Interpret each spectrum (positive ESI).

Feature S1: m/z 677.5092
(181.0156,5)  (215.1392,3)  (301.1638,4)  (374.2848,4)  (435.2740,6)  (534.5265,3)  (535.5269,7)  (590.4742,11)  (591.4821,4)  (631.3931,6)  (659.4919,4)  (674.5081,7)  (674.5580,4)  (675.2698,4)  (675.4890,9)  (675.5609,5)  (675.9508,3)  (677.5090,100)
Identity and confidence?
Likely formula C37H70N2O7 ([M+Na]+, ion C37H70N2NaO7+). Another ion of the same compound would help confirm this. RT 13.2 min.
Peak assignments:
- m/z 435.2740 C23H40NaO6+
- m/z 659.4919 C37H68N2NaO6+ (loss of H2O)
- m/z 677.5090 C37H70N2NaO7+ (precursor)

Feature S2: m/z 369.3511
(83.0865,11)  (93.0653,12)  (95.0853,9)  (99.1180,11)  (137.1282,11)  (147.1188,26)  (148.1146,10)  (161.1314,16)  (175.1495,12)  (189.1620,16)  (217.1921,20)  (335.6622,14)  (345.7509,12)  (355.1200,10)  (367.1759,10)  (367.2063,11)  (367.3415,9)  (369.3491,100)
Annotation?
Ion formula C27H45+; adduct and structure open. A better scan would help confirm this. RT 13.3 min.

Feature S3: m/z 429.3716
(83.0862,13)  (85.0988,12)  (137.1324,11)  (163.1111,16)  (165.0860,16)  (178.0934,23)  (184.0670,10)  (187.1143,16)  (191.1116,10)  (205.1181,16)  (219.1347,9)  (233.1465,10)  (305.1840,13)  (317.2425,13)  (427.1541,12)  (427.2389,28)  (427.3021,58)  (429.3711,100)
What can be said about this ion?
Ion formula C29H49O2+; adduct and structure open. A better scan would help confirm this. Much of the strong signal is not assigned to this ion. RT 13.3 min.

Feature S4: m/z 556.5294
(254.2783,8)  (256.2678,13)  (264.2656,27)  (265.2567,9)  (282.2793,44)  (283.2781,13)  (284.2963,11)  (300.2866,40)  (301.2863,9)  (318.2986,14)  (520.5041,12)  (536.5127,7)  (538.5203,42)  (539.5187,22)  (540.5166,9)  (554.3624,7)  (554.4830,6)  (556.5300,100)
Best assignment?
Probably Cer 34:0;O3, C34H69NO4, as [M+H]+. RT 13.3 min.
Peak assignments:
- m/z 264.2656 C18H34N+
- m/z 282.2793 C18H36NO+
- m/z 284.2963 C18H38NO+
- m/z 300.2866 C18H38NO2+
- m/z 301.2863 C22H37+
- m/z 318.2986 C18H40NO3+
- m/z 520.5041 C34H66NO2+ (loss of 2 H2O)
- m/z 538.5203 C34H68NO3+ (loss of H2O)
- m/z 556.5300 C34H70NO4+ (precursor)

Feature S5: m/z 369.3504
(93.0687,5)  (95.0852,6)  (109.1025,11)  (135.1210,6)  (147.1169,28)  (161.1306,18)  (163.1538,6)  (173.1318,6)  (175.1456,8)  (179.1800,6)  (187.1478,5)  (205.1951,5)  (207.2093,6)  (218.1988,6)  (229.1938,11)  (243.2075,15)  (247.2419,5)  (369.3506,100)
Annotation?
Ion formula C27H45+; adduct and structure open. RT 13.3 min.

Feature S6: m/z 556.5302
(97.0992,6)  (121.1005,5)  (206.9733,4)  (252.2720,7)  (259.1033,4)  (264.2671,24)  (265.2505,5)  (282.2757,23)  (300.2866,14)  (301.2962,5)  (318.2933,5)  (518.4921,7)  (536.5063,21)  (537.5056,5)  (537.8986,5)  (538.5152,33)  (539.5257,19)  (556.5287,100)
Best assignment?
Tentatively the lipid Cer 34:0;O3 (C34H69NO4, [M+H]+). RT 13.3 min.
Peak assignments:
- m/z 121.1005 C9H13+
- m/z 264.2671 C18H34N+
- m/z 265.2505 C18H33O+
- m/z 300.2866 C18H38NO2+
- m/z 538.5152 C34H68NO3+ (loss of H2O)
- m/z 556.5287 C34H70NO4+ (precursor)

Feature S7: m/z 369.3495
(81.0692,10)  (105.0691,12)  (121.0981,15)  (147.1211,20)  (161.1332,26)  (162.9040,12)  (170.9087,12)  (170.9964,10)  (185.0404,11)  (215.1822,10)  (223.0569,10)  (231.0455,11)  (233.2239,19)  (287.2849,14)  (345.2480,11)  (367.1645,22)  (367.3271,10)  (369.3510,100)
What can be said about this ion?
Ion formula C27H45+; adduct and structure open. A better scan would help confirm this. RT 13.3 min.

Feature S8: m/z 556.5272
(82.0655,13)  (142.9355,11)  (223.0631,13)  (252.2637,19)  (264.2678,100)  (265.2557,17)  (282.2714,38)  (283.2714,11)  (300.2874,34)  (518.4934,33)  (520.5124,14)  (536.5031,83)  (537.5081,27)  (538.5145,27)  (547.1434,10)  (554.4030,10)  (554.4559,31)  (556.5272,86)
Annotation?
Ion formula probably C34H70NO4+. A better scan would help confirm this. RT 13.3 min.

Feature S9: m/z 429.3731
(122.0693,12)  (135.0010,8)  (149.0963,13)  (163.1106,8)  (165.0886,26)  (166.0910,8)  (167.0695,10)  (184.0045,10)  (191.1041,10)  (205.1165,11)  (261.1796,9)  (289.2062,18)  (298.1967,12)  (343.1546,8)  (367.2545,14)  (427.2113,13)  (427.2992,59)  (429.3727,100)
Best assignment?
Ion formula C29H49O2+; adduct and structure open. A better scan would help confirm this. RT 13.3 min.

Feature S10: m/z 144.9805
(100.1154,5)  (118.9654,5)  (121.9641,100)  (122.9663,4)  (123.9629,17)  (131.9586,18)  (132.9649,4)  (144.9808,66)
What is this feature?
Ion formula probably C2H7ClO3P+. A better scan would help confirm this. Much of the strong signal is not assigned to this ion. RT 13.3 min.

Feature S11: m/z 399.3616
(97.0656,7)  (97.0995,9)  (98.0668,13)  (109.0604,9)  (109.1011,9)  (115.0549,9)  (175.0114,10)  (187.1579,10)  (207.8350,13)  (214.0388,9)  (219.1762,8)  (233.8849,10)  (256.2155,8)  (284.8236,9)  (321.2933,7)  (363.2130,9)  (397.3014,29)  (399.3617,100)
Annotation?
Ion formula probably C28H47O+. A better scan would help confirm this. RT 13.3 min.

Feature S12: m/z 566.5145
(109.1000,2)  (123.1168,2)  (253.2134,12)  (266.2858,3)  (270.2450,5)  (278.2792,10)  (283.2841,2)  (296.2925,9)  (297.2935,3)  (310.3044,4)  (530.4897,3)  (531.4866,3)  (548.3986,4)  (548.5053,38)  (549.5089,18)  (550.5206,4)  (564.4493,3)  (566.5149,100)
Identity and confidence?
Tentatively the lipid Cer 35:2;O3 (C35H67NO4, [M+H]+). RT 13.4 min.
Peak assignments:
- m/z 109.1000 C8H13+
- m/z 123.1168 C9H15+
- m/z 253.2134 C16H29O2+
- m/z 266.2858 C18H36N+
- m/z 270.2450 C16H32NO2+
- m/z 296.2925 C19H38NO+
- m/z 530.4897 C35H64NO2+ (loss of 2 H2O)
- m/z 548.5053 C35H66NO3+ (loss of H2O)
- m/z 566.5149 C35H68NO4+ (precursor)

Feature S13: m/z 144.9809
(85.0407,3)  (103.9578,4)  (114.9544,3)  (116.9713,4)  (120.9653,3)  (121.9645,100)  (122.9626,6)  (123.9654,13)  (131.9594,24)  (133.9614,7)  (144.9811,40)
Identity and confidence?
Likely inorganic or metal-containing ion. RT 13.4 min.

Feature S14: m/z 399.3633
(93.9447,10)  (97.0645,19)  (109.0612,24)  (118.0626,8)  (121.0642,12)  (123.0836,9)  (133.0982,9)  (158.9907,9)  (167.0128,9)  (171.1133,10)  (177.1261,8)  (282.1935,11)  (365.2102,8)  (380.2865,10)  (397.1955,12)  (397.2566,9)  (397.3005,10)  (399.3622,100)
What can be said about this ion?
Ion formula C28H47O+; adduct and structure open. A better scan would help confirm this. RT 13.4 min.

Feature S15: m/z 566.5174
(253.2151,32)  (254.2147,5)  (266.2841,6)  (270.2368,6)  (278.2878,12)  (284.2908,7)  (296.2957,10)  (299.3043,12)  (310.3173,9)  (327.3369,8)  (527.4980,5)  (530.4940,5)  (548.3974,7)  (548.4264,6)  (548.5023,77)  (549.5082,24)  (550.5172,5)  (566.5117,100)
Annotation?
Tentatively the lipid Cer 35:2;O3 (C35H67NO4, [M+H]+). RT 13.4 min.
Peak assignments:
- m/z 253.2151 C16H29O2+
- m/z 266.2841 C18H36N+
- m/z 296.2957 C19H38NO+
- m/z 527.4980 C33H67O4+ (loss of C2HN)
- m/z 530.4940 C35H64NO2+ (loss of 2 H2O)
- m/z 548.5023 C35H66NO3+ (loss of H2O)
- m/z 566.5117 C35H68NO4+ (precursor)

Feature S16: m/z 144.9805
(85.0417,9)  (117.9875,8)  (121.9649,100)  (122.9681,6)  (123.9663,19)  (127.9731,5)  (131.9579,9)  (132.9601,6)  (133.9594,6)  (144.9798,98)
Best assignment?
Likely inorganic or metal-containing ion. RT 13.4 min.

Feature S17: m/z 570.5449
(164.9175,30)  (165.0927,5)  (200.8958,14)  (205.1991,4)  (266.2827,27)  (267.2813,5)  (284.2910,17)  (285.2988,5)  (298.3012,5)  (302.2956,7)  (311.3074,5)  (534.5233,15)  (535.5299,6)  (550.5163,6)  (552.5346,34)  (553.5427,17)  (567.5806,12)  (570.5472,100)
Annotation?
Probably Cer 35:0;O3, C35H71NO4, as [M+H]+. RT 13.5 min.
Peak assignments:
- m/z 165.0927 C10H13O2+
- m/z 266.2827 C18H36N+
- m/z 534.5233 C35H68NO2+ (loss of 2 H2O)
- m/z 552.5346 C35H70NO3+ (loss of H2O)
- m/z 570.5472 C35H72NO4+ (precursor)

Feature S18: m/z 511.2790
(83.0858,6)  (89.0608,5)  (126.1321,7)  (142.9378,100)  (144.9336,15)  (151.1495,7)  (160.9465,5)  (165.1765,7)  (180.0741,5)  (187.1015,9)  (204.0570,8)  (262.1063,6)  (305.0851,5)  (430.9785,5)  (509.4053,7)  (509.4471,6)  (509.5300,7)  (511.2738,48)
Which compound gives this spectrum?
Fragments with one fitting formula: 151.1495 C11H19+, 89.0608 C4H9O2+, 83.0858 C6H11+. RT 13.5 min.

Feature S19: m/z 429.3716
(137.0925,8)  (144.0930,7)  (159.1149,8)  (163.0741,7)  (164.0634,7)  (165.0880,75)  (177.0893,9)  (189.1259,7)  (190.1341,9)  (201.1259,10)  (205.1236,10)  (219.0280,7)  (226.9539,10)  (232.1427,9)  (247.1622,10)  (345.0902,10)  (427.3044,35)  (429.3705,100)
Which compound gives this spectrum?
Ion formula C29H49O2+; adduct and structure open. A better scan would help confirm this. RT 13.5 min.

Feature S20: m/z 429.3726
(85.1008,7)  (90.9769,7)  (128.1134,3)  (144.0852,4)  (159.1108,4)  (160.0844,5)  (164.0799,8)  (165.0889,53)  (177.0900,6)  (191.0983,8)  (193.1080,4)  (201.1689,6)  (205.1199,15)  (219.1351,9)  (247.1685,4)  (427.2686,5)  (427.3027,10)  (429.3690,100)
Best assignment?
Ion formula C29H49O2+; adduct and structure open. RT 13.6 min.

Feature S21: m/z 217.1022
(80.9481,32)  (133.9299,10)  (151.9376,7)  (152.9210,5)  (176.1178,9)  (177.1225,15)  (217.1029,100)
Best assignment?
Likely inorganic or metal-containing ion. A better scan would help confirm this. RT 13.7 min.

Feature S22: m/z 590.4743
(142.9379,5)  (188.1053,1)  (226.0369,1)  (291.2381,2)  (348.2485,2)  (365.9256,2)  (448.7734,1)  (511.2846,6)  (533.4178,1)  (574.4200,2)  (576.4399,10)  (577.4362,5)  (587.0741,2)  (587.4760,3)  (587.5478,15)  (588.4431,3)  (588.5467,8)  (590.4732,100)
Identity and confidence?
Ion formula probably C34H65NNaO5+. A better scan would help confirm this. RT 13.7 min.

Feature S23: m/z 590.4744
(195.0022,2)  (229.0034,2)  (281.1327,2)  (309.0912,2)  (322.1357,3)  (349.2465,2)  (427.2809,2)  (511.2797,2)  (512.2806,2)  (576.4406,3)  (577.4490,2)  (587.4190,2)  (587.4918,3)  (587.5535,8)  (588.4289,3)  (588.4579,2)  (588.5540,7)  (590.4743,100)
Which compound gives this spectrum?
Ion formula probably C34H65NNaO5+. A better scan would help confirm this. RT 13.7 min.

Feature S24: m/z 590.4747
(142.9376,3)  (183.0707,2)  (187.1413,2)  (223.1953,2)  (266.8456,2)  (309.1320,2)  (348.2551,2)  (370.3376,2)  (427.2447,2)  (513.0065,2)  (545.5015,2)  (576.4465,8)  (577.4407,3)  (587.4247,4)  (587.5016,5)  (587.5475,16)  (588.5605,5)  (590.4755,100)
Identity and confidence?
Ion formula probably C34H65NNaO5+. A better scan would help confirm this. RT 13.7 min.

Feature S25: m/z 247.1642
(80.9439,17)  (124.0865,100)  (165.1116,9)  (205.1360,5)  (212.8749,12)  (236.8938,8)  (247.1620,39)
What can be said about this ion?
Ion formula probably C12H19N6+. A better scan would help confirm this. RT 13.7 min.
Peak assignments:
- m/z 124.0865 C6H10N3+
- m/z 165.1116 C8H13N4+ (loss of C4H6N2)

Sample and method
Source: Mus musculus
MS platform: maXis
Preparation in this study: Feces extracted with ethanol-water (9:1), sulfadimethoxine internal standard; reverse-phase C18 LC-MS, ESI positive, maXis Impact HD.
Run details: method: reverse phase C18, ESI positive, maXis Impact HD; time: 11 months; genotype: wild type; antibiotics: none; material: feces; health: NASH,lean, adenomas; strain: C57Bl/6; extract: ethanol-water (9:1); treatment: normal chow diet
Dataset: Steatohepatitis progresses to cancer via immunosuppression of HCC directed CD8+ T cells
